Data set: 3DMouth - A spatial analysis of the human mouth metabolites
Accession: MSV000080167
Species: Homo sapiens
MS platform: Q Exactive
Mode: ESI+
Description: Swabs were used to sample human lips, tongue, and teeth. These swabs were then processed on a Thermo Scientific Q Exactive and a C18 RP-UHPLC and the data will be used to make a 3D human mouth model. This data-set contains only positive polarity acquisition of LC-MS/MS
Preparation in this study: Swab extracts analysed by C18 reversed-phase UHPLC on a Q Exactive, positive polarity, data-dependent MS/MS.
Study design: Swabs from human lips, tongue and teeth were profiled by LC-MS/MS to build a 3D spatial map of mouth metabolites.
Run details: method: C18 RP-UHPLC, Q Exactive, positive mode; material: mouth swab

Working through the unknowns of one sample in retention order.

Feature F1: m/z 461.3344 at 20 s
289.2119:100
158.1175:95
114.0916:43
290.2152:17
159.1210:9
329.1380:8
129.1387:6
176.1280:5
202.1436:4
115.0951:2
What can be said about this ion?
Candidate ion formulas, none certain: C22H45N4O6+ (75% of fragment height). Fragments with one fitting formula: 129.1387 C7H17N2+.

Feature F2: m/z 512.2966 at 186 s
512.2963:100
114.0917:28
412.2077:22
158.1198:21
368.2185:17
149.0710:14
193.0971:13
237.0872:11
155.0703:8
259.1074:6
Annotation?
Unassigned.

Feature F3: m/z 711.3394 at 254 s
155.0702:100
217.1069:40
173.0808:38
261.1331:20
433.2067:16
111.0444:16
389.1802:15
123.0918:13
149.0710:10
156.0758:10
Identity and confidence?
Best ion formula, uncertain: C32H55O17+.
Annotated peaks: m/z 433.2067 C20H33O10+ | m/z 389.1802 C18H29O9+ | m/z 261.1331 C12H21O6+ | m/z 217.1069 C10H17O5+ | m/z 173.0808 C8H13O4+ | m/z 111.0444 C6H7O2+

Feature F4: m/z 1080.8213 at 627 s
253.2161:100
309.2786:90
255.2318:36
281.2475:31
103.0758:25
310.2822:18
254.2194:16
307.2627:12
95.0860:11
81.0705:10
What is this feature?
Fragments with one fitting formula: 95.0860 C7H11+, 81.0705 C6H9+.

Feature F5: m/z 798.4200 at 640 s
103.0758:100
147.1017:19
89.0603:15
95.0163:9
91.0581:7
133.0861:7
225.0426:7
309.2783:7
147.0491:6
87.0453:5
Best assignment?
Fragments with one fitting formula: 89.0603 C4H9O2+, 87.0453 C4H7O2+.
